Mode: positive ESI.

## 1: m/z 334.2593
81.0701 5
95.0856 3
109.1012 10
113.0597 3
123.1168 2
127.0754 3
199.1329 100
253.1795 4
C17H36NO5+; most likely C17H32O5 as [M+NH4]+. No structure assigned. Some main peaks are unassigned, so the spectrum may be mixed. Observed at 10.1 min.

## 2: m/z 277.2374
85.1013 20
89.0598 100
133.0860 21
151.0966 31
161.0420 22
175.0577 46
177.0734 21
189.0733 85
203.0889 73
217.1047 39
C15H33O4+; most likely C15H32O4 as [M+H]+. No structure assigned. Observed at 10.1 min.

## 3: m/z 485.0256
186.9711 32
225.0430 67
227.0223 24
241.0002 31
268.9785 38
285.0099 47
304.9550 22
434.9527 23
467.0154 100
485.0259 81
Precursor loses H2O to 467.0154. Observed at 10.1 min.

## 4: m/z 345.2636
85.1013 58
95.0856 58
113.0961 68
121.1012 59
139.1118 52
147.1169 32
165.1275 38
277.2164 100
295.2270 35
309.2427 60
A weak lead: FA 18:1;O3 methyl ester, C19H36O5, [M+H]+. (p = 0.54). Observed at 10.2 min.
Peak assignments: 85.1013 C6H13+; 95.0856 C7H11+; 113.0961 C7H13O+; 121.1012 C9H13+; 139.1118 C9H15O+; 147.1169 C11H15+; 165.1275 C11H17O+; 277.2164 C18H29O2+ (loss of CH8O3); 295.2270 C18H31O3+ (loss of CH6O2); 309.2427 C19H33O3+ (loss of 2 H2O)

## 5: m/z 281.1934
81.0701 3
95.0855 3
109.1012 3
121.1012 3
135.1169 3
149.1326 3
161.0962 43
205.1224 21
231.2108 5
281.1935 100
Low-mass fragments fit 149.1326 C11H17+, 135.1169 C10H15+, 121.1012 C9H13+, 109.1012 C8H13+, 95.0855 C7H11+, 81.0701 C6H9+. Observed at 10.2 min.

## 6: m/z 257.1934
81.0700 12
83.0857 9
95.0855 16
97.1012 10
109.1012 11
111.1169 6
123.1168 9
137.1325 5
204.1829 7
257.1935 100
C15H29OS+; most likely C15H28OS as [M+H]+. No structure assigned. (p = 0.86). Observed at 10.2 min.
Peak assignments: 81.0700 C6H9+; 83.0857 C6H11+; 95.0855 C7H11+; 97.1012 C7H13+; 109.1012 C8H13+; 111.1169 C8H15+; 123.1168 C9H15+; 137.1325 C10H17+; 257.1935 C15H29OS+ (precursor)

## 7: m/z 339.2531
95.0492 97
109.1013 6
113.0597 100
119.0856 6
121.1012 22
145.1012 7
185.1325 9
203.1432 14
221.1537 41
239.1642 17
C20H35O4+; most likely C20H34O4 as [M+H]+. No structure assigned. (p = 0.88). Observed at 10.2 min.
Peak assignments: 95.0492 C6H7O+; 109.1013 C8H13+; 113.0597 C6H9O2+; 119.0856 C9H11+; 121.1012 C9H13+; 145.1012 C11H13+; 185.1325 C14H17+; 221.1537 C14H21O2+; 239.1642 C14H23O3+

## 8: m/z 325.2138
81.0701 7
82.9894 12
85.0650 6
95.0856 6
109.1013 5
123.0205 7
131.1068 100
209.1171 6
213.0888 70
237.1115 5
Tentative composition C15H34O5P+. (p = 0.78). Observed at 10.2 min.
Peak assignments: 81.0701 C6H9+; 82.9894 H4O3P+; 85.0650 C5H9O+; 95.0856 C7H11+; 109.1013 C8H13+; 123.0205 C3H8O3P+; 131.1068 C7H15O2+; 213.0888 C7H18O5P+

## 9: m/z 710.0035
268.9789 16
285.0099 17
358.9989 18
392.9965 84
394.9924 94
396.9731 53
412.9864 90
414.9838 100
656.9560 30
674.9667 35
Precursor loses H2O + NH3 to 674.9667. Observed at 10.2 min.

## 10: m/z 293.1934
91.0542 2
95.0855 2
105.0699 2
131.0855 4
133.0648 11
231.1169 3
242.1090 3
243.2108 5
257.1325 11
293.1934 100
Tentative composition C18H29OS+. The call may need more than this one scan. (p = 0.54). Observed at 10.3 min.
Peak assignments: 91.0542 C7H7+; 95.0855 C7H11+; 105.0699 C8H9+; 131.0855 C10H11+; 133.0648 C9H9O+; 243.2108 C18H27+ (loss of H2OS); 293.1934 C18H29OS+ (precursor)

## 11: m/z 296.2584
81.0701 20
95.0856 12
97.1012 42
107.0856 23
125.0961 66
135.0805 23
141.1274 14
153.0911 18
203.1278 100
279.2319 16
Ion formula C18H34NO2+; adduct and structure open. (p = 0.97). Observed at 10.3 min.
Peak assignments: 81.0701 C6H9+; 95.0856 C7H11+; 97.1012 C7H13+; 107.0856 C8H11+; 125.0961 C8H13O+; 135.0805 C9H11O+; 141.1274 C9H17O+; 153.0911 C9H13O2+; 279.2319 C18H31O2+ (loss of NH3)

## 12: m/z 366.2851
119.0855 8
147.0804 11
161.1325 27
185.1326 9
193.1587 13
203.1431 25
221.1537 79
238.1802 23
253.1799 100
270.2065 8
Tentative composition C18H40NO6+. A better scan would help confirm this. (p = 0.73). Observed at 10.3 min.
Peak assignments: 119.0855 C9H11+; 147.0804 C10H11O+; 161.1325 C12H17+; 185.1326 C14H17+; 193.1587 C13H21O+; 253.1799 C15H25O3+; 270.2065 C15H28NO3+ (loss of C3H12O3)

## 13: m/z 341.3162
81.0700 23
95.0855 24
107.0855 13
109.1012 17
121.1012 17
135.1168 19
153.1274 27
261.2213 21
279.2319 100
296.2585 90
Tentative composition C20H41N2O2+. This ion alone may not settle the call. (p = 0.66). Observed at 10.4 min.
Peak assignments: 81.0700 C6H9+; 95.0855 C7H11+; 107.0855 C8H11+; 109.1012 C8H13+; 121.1012 C9H13+; 135.1168 C10H15+; 153.1274 C10H17O+; 296.2585 C18H34NO2+ (loss of C2H7N)

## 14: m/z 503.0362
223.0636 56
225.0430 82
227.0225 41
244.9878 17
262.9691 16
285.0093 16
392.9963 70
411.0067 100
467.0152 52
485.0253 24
Precursor loses H2O to 485.0253, 2 H2O to 467.0152. Observed at 10.4 min.

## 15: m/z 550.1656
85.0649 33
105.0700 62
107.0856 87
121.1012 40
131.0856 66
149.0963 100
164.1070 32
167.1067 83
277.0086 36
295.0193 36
Low-mass fragments fit 167.1067 C10H15O2+, 164.1070 C10H14NO+, 149.0963 C10H13O+, 131.0856 C10H11+, 121.1012 C9H13+, 107.0856 C8H11+, 105.0700 C8H9+, 85.0649 C5H9O+. Observed at 10.4 min.

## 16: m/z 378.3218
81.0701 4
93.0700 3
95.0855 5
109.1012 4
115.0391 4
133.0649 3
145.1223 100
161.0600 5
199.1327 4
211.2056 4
Candidate ion formulas, none certain: C20H44NO5+ (92% of fragment height). Under C20H44NO5+: main product ions: 145.1223 C8H17O2+, 109.1012 C8H13+, 95.0855 C7H11+, 81.0701 C6H9+. Observed at 10.4 min.

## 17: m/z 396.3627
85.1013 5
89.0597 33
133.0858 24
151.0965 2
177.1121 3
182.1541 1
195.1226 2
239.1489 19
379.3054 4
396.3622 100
Low-mass fragments fit 151.0965 C6H15O4+, 133.0858 C6H13O3+, 89.0597 C4H9O2+, 85.1013 C6H13+. Commonly read as 133.0858 (polyethylene glycol unit), 89.0597 (polyethylene glycol unit), though other structures fit. Observed at 10.4 min.

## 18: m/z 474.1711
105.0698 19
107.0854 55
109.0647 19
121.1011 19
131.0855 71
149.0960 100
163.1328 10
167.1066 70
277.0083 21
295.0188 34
Low-mass fragments fit 163.1328 C8H19O3+, 149.0960 C10H13O+, 131.0855 C10H11+, 121.1011 C9H13+, 109.0647 C7H9O+, 107.0854 C8H11+, 105.0698 C8H9+. Observed at 10.4 min.

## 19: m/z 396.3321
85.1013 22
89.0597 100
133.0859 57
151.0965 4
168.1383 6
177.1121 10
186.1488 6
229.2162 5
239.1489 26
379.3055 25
Tentatively 2-[2-[2-[2-(2-decoxyethoxy)ethoxy]ethoxy]ethoxy]ethanol, CCCCCCCCCCOCCOCCOCCOCCOCCO or a related isomer (C20H42O6, [M+NH4]+). Likely class: Organooxygen compounds. (p = 0.51). Observed at 10.4 min.
Peak assignments: 85.1013 C6H13+; 89.0597 C4H9O2+; 133.0859 C6H13O3+; 151.0965 C6H15O4+; 168.1383 C10H18NO+; 177.1121 C8H17O4+; 186.1488 C10H20NO2+; 239.1489 C10H23O6+; 379.3055 C20H43O6+ (loss of NH3)
Chance of each structure for C20H42O6 [M+NH4]+: 2-[2-[2-[2-(2-decoxyethoxy)ethoxy]ethoxy]ethoxy]ethanol, CCCCCCCCCCOCCOCCOCCOCCOCCO, p=51%; CCCCC(C)CCCCOCCOCCOCCOCCOCCO, p=6%; CCCCCCC(C)CCOCCOCCOCCOCCOCCO, p=5%; CC(C)CCCCCCCOCCOCCOCCOCCOCCO, p=4%; CCCCCC(C)CCCOCCOCCOCCOCCOCCO, p=4%; other, p=30%

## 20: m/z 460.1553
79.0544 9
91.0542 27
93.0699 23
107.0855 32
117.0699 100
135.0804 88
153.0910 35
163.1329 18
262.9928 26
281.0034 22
Low-mass fragments fit 163.1329 C8H19O3+, 153.0910 C9H13O2+, 135.0804 C9H11O+, 117.0699 C9H9+, 107.0855 C8H11+, 93.0699 C7H9+, 91.0542 C7H7+, 79.0544 C6H7+. Commonly read as 91.0542 (benzyl or tropylium), though other structures fit. Observed at 10.4 min.

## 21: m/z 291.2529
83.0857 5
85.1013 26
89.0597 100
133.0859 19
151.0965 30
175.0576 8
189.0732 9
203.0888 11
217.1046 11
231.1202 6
Tentatively 2-[2-(2-decoxyethoxy)ethoxy]ethanol, CCCCCCCCCCOCCOCCOCCO or a related isomer (C16H34O4, [M+H]+). Likely class: Organooxygen compounds. (p = 0.55). Observed at 10.4 min.
Peak assignments: 83.0857 C6H11+; 85.1013 C6H13+; 151.0965 C6H15O4+
Chance of each structure for C16H34O4 [M+H]+: 2-[2-(2-decoxyethoxy)ethoxy]ethanol, CCCCCCCCCCOCCOCCOCCO, p=55%; 2-[2-[2-(8-methylnonoxy)ethoxy]ethoxy]ethanol, CC(C)CCCCCCCOCCOCCOCCO, p=7%; 2-[2-[2-(3-methylnonoxy)ethoxy]ethoxy]ethanol, CCCCCCC(C)CCOCCOCCOCCO, p=3%; 2-[2-[2-(7-methylnonoxy)ethoxy]ethoxy]ethanol, CCC(C)CCCCCCOCCOCCOCCO, p=3%; other, p=32%

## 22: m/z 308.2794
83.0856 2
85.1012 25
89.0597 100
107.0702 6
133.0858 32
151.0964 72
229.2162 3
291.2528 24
Tentatively 2-[2-(2-decoxyethoxy)ethoxy]ethanol, CCCCCCCCCCOCCOCCOCCO or a related isomer (C16H34O4, [M+NH4]+). Likely class: Organooxygen compounds. (p = 0.56). Observed at 10.4 min.
Peak assignments: 85.1012 C6H13+; 107.0702 C4H11O3+; 151.0964 C6H15O4+; 291.2528 C16H35O4+ (loss of NH3)
Chance of each structure for C16H34O4 [M+NH4]+: 2-[2-(2-decoxyethoxy)ethoxy]ethanol, CCCCCCCCCCOCCOCCOCCO, p=56%; 2-[2-[2-(8-methylnonoxy)ethoxy]ethoxy]ethanol, CC(C)CCCCCCCOCCOCCOCCO, p=11%; other, p=33%

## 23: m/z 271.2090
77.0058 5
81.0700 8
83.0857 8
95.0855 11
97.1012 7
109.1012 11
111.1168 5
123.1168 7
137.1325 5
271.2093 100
C16H31OS+; most likely C16H30OS as [M+H]+. No structure assigned. (p = 0.88). Observed at 10.5 min.
Peak assignments: 77.0058 C2H5OS+; 81.0700 C6H9+; 83.0857 C6H11+; 95.0855 C7H11+; 97.1012 C7H13+; 109.1012 C8H13+; 111.1168 C8H15+; 123.1168 C9H15+; 137.1325 C10H17+; 271.2093 C16H31OS+ (precursor)

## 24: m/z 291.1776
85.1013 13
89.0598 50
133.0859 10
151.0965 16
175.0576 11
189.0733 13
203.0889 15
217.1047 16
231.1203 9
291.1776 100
Tentative composition C18H27OS+. A better scan would help confirm this. (p = 0.88). Observed at 10.5 min.
Peak assignments: 85.1013 C6H13+; 175.0576 C11H11S+; 189.0733 C12H13S+; 203.0889 C13H15S+ (loss of C5H12O); 217.1047 C14H17S+ (loss of C4H10O); 231.1203 C15H19S+ (loss of C3H8O); 291.1776 C18H27OS+ (precursor)

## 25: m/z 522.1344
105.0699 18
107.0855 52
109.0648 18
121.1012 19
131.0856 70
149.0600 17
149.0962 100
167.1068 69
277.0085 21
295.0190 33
Candidate ion formulas, none certain: C18H30NNaO13P+ (100% of fragment height). Low-mass fragments fit 167.1068 C10H15O2+, 149.0962 C10H13O+, 131.0856 C10H11+, 121.1012 C9H13+, 109.0648 C7H9O+, 107.0855 C8H11+, 105.0699 C8H9+. Observed at 10.5 min.

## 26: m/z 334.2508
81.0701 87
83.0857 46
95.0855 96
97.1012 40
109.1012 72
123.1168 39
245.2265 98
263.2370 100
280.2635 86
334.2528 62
Low-mass fragments fit 123.1168 C9H15+, 109.1012 C8H13+, 97.1012 C7H13+, 95.0855 C7H11+, 83.0857 C6H11+, 81.0701 C6H9+. Observed at 10.5 min.

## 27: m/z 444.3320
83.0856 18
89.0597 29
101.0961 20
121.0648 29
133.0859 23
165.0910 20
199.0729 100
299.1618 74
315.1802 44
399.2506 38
Ion formula C24H46NO6+; adduct and structure open. Some main peaks are unassigned, so the spectrum may be mixed. Observed at 10.5 min.

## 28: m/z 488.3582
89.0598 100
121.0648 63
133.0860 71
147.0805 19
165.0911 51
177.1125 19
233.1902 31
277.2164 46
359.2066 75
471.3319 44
Tentatively CC(C)(C)CC(C)(C)c1ccc(OCCOCCOCCOCCOCCOCCO)cc1 (C26H46O7, [M+NH4]+). Likely class: Benzene and substituted derivatives. (p = 0.52). Observed at 10.5 min.
Peak assignments: 121.0648 C8H9O+; 147.0805 C10H11O+; 165.0911 C10H13O2+; 233.1902 C16H25O+; 359.2066 C18H31O7+; 471.3319 C26H47O7+ (loss of NH3)
Chance of each structure for C26H46O7 [M+NH4]+: CC(C)(C)CC(C)(C)c1ccc(OCCOCCOCCOCCOCCOCCO)cc1, p=52%; other, p=48%

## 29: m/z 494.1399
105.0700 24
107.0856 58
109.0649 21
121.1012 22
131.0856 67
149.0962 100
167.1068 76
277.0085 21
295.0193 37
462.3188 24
Candidate ion formulas, none certain: C21H24N3O11+ (92% of fragment height). Low-mass fragments fit 167.1068 C10H15O2+, 149.0962 C10H13O+, 131.0856 C10H11+, 121.1012 C9H13+, 109.0649 C7H9O+, 107.0856 C8H11+, 105.0700 C8H9+. Observed at 10.5 min.

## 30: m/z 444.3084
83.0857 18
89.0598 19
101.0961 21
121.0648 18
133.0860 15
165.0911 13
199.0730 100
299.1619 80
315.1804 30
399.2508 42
Tentative composition C20H47NO7P+. A better scan would help confirm this. (p = 0.83). Observed at 10.5 min.
Peak assignments: 83.0857 C6H11+; 89.0598 C4H9O2+; 101.0961 C6H13O+; 121.0648 C8H9O+; 133.0860 C6H13O3+; 165.0911 C10H13O2+; 199.0730 C6H16O5P+; 299.1619 C12H28O6P+; 399.2508 C18H40O7P+ (loss of C2H7N)

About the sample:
Source given for the study: environmental samples
Instrument: Q Exactive
Study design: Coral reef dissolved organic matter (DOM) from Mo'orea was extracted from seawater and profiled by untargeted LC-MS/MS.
Setting: coral reef, Mo'orea
Method: Q Exactive LC-MS/MS, PPL extract
Material: seawater DOM (PPL extract)
Data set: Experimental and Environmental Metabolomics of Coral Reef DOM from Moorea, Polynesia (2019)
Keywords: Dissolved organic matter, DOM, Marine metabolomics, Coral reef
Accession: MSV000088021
